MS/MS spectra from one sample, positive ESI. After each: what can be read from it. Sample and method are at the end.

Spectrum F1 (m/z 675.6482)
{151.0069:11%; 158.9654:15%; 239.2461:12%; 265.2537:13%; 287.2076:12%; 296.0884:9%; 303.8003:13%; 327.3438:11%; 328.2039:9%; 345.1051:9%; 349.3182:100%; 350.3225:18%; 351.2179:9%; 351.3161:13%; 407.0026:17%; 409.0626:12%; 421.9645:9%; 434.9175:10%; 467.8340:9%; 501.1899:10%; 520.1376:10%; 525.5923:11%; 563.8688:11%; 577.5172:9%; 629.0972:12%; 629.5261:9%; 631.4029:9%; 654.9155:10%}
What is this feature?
Ion formula probably C40H84N4NaO2+. This ion alone may not settle the call. Eluted at 410 s.

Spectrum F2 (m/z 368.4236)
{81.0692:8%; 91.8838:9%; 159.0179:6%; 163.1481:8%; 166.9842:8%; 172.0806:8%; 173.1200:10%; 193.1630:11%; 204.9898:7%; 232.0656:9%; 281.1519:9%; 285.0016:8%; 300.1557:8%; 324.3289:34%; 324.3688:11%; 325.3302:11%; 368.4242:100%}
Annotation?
Ion formula probably C25H54N+. This scan alone may not settle the call. Eluted at 543 s.

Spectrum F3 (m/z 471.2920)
{84.0821:7%; 100.0255:9%; 101.1133:8%; 102.0939:7%; 116.0701:8% [C5H10NO2+]; 120.1009:8% [C5H14NO2+]; 129.1014:44% [C6H13N2O+]; 130.0473:13%; 147.0761:43% [C5H11N2O3+]; 171.1403:7%; 180.1153:8%; 181.0947:16%; 198.1205:8%; 215.1389:8% [C10H19N2O3+]; 219.1349:9%; 226.1177:10% [C10H16N3O3+]; 227.1041:15%; 235.1194:10%; 236.0862:7% [C7H14N3O6+]; 244.1287:100% [C10H18N3O4+]; 245.1334:21%; 253.1308:7%; 272.1714:9% [C11H22N5O3+ (loss of C10H17NO3)]; 288.0804:7%; 313.0725:7%; 322.0598:7%; 410.2088:7%; 471.2913:8% [C21H39N6O6+ (precursor)]}
What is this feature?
C21H39N6O6+; most likely C21H38N6O6 as [M+H]+. No structure assigned. This scan alone may not settle the call. Eluted at 33 s.
Candidates for C21H38N6O6 [M+H]+, with the chance of each: 0.14 CC(C)C(NC(=O)C(N)CCCCN)C(=O)N1CCCC1C(=O)NC(CCC(N)=O)C(=O)O (in silico); 0.86 other

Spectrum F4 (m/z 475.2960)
{51.9461:4%; 105.0719:4%; 147.1172:6% [C11H15+]; 157.0762:4%; 175.1216:4%; 202.0433:4%; 249.2558:4%; 250.8663:4%; 251.0463:100%; 252.0489:20%; 253.0573:5%; 269.0455:6%; 307.1096:89% [C16H20O4P+ (loss of C12H24)]; 307.1880:4%; 308.1133:11%; 309.1220:4% [C16H22O4P+ (loss of C12H22)]; 319.1627:4%; 325.1535:4% [C17H26O4P+ (loss of C11H18)]; 326.1213:4%; 337.8463:4%; 355.2980:4%; 362.8318:4%; 363.1724:60% [C20H28O4P+ (loss of C8H16)]; 364.1748:13%; 365.1838:6% [C20H30O4P+ (loss of C8H14)]; 391.3074:4%; 419.2357:7% [C24H36O4P+ (loss of C4H8)]; 441.7974:4%}
Annotation?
[M+H]+ of C28H43O4P; best candidate, uncertain: bis(2,4-ditert-butylphenyl) hydrogen phosphate, CC(C)(C)c1ccc(OP(=O)(O)Oc2ccc(C(C)(C)C)cc2C(C)(C)C)c(C(C)(C)C)c1. Eluted at 503 s.
Candidates for C28H43O4P [M+H]+, with the chance of each: 0.67 bis(2,4-ditert-butylphenyl) hydrogen phosphate, CC(C)(C)c1ccc(OP(=O)(O)Oc2ccc(C(C)(C)C)cc2C(C)(C)C)c(C(C)(C)C)c1; 0.33 other

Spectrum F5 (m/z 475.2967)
{120.0577:9%; 141.0731:10%; 146.0648:11%; 147.1268:7%; 163.0849:9%; 164.9332:11%; 180.1691:7%; 183.1512:7%; 185.0880:11%; 205.0499:10%; 210.7711:8%; 217.1009:8% [C17H13+]; 219.1120:9% [C10H20O3P+]; 247.0266:10%; 251.0459:100% [C12H12O4P+]; 252.0468:24%; 291.8556:8%; 296.2188:10%; 304.1196:8%; 307.1085:99% [C16H20O4P+ (loss of C12H24)]; 307.1549:13%; 307.3557:9%; 317.0394:8%; 363.1691:42% [C20H28O4P+ (loss of C8H16)]; 363.2489:10%; 364.1743:17%; 419.2356:12% [C24H36O4P+ (loss of C4H8)]; 475.3022:10%}
Identity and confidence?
Ion formula probably C28H44O4P+. Eluted at 501 s.
Candidates for C28H43O4P [M+H]+, with the chance of each: 0.20 CC(C)(C)CC(C)(C)c1ccc(OP(=O)(O)Oc2ccc(C(C)(C)CC(C)(C)C)cc2)cc1; 0.14 bis(4-tert-butylphenyl) 2-ethylhexyl phosphate, CCCCC(CC)COP(=O)(Oc1ccc(C(C)(C)C)cc1)Oc1ccc(C(C)(C)C)cc1; 0.09 bis(2,4-ditert-butylphenyl) hydrogen phosphate, CC(C)(C)c1ccc(OP(=O)(O)Oc2ccc(C(C)(C)C)cc2C(C)(C)C)c(C(C)(C)C)c1; 0.57 other

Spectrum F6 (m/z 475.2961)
{50.8983:4%; 69.0835:4%; 94.9056:4%; 95.9485:4%; 105.0720:5%; 147.1168:4% [C11H15+]; 171.0130:3%; 177.0153:4%; 189.0681:4%; 194.0923:4%; 203.1778:4%; 217.0067:5%; 231.0793:4% [C17H11O+]; 239.2121:4%; 251.0466:100%; 251.1013:4%; 252.0487:20%; 252.9886:4%; 273.8269:4%; 307.1100:65% [C16H20O4P+ (loss of C12H24)]; 308.1133:14%; 325.1173:4%; 363.1705:54% [C20H28O4P+ (loss of C8H16)]; 363.2158:4%; 364.1742:25%; 365.1712:10%; 366.4300:5%; 419.2393:6%}
Best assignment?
C28H44O4P+; most likely C28H43O4P as [M+H]+. No structure assigned. This scan alone may not settle the call. Eluted at 505 s.
Candidates for C28H43O4P [M+H]+, with the chance of each: 0.24 CC(C)(C)CC(C)(C)c1ccc(OP(=O)(O)Oc2ccc(C(C)(C)CC(C)(C)C)cc2)cc1; 0.03 bis(4-octylphenyl) hydrogen phosphate, CCCCCCCCc1ccc(OP(=O)(O)Oc2ccc(CCCCCCCC)cc2)cc1; 0.03 bis(2,4-ditert-butylphenyl) hydrogen phosphate, CC(C)(C)c1ccc(OP(=O)(O)Oc2ccc(C(C)(C)C)cc2C(C)(C)C)c(C(C)(C)C)c1; 0.70 other

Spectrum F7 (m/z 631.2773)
{102.0538:11% [C4H8NO2+]; 116.0702:20% [C5H10NO2+]; 122.0720:11%; 129.1036:14%; 166.0534:18% [C5H12NO3S+]; 199.1082:19% [C9H15N2O3+]; 203.0930:11% [C10H11N4O+]; 205.0971:12% [C11H13N2O2+]; 229.1315:12%; 239.1508:11%; 240.1339:18% [C11H18N3O3+]; 241.1409:17%; 244.1287:45% [C10H18N3O4+]; 244.1601:12%; 259.1154:11%; 263.1046:100%; 264.1079:23%; 286.1742:14% [C13H24N3O4+]; 332.1739:13%; 351.1631:12%; 357.2091:12%; 371.2370:15%; 374.1406:22%; 466.2412:12%; 514.3550:11%; 613.2499:16%; 616.1459:13%; 631.2720:28% [C26H43N6O10S+ (precursor)]}
What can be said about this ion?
Ion formula probably C26H43N6O10S+. This scan alone may not settle the call. Eluted at 152 s.
Candidates for C26H42N6O10S [M+H]+, with the chance of each: 0.14 CS(=O)CCC(NC(=O)C1CCCN1C(=O)C(CCC(=O)O)NC(=O)C(CCCCN)NC(=O)C1CCC(=O)N1)C(=O)O (in silico); 0.86 other

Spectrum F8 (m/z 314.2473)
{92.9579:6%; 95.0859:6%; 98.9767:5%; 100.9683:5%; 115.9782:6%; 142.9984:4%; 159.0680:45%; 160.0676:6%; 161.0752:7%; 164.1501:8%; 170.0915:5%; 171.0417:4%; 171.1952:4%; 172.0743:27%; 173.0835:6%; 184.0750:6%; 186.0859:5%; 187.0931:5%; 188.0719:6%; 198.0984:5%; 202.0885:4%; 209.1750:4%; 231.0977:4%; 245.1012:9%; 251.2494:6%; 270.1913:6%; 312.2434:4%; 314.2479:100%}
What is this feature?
C21H32NO+; most likely C21H31NO as [M+H]+. No structure assigned. Eluted at 450 s.

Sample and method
Study organism: Homo sapiens
MS platform: maXis
Preparation in this study: Isolates grown on Todd Hewitt agar plates, extracted and analyzed by LC-MS on a maXis qTOF.
Study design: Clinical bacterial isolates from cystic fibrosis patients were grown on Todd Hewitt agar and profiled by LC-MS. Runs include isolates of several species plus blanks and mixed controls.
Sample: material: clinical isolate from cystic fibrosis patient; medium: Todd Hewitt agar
Study: CF Strains Todd Hewitt Agar
Keywords: Cystic fibrosis, bacterial isolates
